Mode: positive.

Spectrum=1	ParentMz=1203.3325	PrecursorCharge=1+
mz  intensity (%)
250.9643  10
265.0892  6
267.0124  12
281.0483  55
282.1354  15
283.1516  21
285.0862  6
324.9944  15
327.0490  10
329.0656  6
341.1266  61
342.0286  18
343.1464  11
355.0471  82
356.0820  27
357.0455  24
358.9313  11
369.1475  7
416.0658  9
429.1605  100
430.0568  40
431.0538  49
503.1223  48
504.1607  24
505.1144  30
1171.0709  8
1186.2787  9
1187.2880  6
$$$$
Reads as siloxane background ion. This scan alone may not settle the call. Estimated probability 0.93. Observed at 25.8 min.

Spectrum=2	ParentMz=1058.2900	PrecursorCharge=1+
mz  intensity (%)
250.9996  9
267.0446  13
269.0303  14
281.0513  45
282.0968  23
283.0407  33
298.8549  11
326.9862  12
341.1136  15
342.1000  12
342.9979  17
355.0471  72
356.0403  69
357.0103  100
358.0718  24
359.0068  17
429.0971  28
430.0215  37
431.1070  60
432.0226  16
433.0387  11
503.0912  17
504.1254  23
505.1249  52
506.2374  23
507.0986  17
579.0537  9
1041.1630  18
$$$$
Reads as siloxane background ion. This scan alone may not settle the call. Estimated probability 0.93. Observed at 25.0 min.

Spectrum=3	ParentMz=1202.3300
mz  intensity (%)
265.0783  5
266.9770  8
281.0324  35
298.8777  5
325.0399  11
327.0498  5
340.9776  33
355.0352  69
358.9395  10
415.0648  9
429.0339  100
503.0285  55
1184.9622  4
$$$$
Reads as siloxane background ion. This scan alone may not settle the call. Estimated probability 0.93. Observed at 25.8 min.

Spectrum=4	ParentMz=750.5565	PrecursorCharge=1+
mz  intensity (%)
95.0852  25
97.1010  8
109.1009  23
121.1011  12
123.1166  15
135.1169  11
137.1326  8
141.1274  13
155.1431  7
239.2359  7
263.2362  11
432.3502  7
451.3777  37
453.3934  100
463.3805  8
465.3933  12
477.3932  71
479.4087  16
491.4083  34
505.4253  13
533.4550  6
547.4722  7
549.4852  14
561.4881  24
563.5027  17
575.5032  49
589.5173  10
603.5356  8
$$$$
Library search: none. Candidate ion formulas, none certain: C47H77NO4P+, score 0.09. Small ions: 155.1431 C10H19O+, 141.1274 C9H17O+, 137.1326 C10H17+, 135.1169 C10H15+, 123.1166 C9H15+, 121.1011 C9H13+, 109.1009 C8H13+, 97.1010 C7H13+, 95.0852 C7H11+. Observed at 25.7 min.

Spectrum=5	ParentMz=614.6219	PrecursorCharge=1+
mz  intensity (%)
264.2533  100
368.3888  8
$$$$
Tentative composition C42H80NO+. This ion alone may not settle the call. Much of the strong signal is not assigned to this ion. Observed at 25.3 min.

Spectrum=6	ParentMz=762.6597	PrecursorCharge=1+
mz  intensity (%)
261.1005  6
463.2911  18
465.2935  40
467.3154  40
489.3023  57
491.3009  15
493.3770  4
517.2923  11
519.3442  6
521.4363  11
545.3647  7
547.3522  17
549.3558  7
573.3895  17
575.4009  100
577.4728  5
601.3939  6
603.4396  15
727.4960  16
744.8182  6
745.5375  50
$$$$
The ion is C47H88NO6+. This scan alone may not settle the call. Much of the strong signal is not assigned to this ion. Observed at 25.6 min.

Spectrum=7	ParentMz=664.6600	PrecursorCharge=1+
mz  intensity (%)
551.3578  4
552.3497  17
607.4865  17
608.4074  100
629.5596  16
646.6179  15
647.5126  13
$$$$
The ion is C43H86NO3+. This scan alone may not settle the call. Much of the strong signal is not assigned to this ion. Observed at 25.7 min.

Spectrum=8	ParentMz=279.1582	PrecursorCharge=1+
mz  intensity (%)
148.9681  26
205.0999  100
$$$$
The ion is C16H23O4+. This scan alone may not settle the call. Observed at 25.4 min.

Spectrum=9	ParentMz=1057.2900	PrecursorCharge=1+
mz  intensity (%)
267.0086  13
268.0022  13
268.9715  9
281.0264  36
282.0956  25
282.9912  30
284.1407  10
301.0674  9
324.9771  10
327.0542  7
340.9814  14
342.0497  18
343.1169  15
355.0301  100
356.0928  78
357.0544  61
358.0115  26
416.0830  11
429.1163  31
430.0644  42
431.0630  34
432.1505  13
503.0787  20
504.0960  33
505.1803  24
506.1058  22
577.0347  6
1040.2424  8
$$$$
Reads as siloxane background ion. This scan alone may not settle the call. Estimated probability 0.93. Observed at 25.1 min.

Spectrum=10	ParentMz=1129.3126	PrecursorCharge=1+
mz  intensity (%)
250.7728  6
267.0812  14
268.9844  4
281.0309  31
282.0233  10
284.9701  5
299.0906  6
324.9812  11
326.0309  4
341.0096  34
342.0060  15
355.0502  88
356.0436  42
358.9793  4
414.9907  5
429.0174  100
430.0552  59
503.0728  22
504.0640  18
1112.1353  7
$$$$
Reads as siloxane background ion. This scan alone may not settle the call. Estimated probability 0.93. Observed at 25.4 min.

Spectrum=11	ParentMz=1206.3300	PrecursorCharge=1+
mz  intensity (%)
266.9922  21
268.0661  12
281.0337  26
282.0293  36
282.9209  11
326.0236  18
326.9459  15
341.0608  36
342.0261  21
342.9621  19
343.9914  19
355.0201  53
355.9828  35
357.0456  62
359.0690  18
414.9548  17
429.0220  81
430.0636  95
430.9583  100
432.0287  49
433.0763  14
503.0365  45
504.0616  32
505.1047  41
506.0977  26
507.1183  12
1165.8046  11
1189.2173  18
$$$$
Reads as siloxane background ion. This scan alone may not settle the call. Estimated probability 0.93. Observed at 25.8 min.

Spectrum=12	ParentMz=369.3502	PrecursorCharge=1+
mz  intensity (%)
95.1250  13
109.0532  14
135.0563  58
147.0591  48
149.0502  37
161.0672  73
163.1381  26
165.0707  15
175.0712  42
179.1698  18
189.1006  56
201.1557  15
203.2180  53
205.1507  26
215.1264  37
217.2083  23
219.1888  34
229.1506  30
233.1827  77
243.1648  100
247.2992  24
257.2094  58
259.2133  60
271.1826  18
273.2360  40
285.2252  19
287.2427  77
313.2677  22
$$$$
The ion is C27H45+. This scan alone may not settle the call. Much of the strong signal is not assigned to this ion. Observed at 25.7 min.

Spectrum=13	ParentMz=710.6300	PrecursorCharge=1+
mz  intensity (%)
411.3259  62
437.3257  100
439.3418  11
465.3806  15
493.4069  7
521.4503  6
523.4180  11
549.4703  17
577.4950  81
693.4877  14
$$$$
Tentative composition C43H84NO6+. This scan alone may not settle the call. Much of the strong signal is not assigned to this ion. Observed at 25.3 min.

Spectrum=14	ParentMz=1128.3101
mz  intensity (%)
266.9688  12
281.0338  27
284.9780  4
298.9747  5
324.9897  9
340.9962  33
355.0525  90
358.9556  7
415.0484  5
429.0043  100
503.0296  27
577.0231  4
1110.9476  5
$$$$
Reads as siloxane background ion. This scan alone may not settle the call. Estimated probability 0.93. Observed at 25.4 min.

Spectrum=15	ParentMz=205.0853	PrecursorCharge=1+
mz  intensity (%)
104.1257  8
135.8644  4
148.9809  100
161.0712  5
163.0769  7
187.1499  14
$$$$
Tentative composition C12H13O3+. This scan alone may not settle the call. Much of the strong signal is not assigned to this ion. Observed at 25.2 min.

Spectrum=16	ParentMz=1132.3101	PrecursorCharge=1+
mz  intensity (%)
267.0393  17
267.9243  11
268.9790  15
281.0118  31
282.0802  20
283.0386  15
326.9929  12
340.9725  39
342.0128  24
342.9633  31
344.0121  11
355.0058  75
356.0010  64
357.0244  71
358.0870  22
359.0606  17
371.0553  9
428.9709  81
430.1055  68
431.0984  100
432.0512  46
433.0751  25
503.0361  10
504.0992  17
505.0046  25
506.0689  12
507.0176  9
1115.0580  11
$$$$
Reads as siloxane background ion. This scan alone may not settle the call. Estimated probability 0.93. Observed at 25.4 min.

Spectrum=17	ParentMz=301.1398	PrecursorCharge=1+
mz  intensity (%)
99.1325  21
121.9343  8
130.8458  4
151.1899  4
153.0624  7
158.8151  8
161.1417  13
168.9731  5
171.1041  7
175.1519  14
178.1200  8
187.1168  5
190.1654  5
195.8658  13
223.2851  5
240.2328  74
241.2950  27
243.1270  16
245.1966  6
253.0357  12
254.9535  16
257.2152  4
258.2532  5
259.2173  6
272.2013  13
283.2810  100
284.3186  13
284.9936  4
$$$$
The ion is C16H22NaO4+. This ion alone may not settle the call. Observed at 25.2 min.

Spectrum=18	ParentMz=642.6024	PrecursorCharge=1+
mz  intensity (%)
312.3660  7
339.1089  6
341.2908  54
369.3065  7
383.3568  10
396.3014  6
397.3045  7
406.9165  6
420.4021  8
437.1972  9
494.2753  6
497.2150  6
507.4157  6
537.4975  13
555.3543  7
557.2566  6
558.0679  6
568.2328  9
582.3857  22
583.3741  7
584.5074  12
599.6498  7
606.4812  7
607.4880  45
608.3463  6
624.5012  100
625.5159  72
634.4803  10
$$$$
Tentative composition C39H80NO5+. This scan alone may not settle the call. Observed at 25.1 min.

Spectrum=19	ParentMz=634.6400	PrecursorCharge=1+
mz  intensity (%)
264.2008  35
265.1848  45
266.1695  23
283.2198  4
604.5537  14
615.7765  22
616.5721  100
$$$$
Tentative composition C42H82NO2+. What was isolated is the M+2 isotope of that ion. Observed at 25.3 min.

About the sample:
MS platform: LTQ Velos ETD
Study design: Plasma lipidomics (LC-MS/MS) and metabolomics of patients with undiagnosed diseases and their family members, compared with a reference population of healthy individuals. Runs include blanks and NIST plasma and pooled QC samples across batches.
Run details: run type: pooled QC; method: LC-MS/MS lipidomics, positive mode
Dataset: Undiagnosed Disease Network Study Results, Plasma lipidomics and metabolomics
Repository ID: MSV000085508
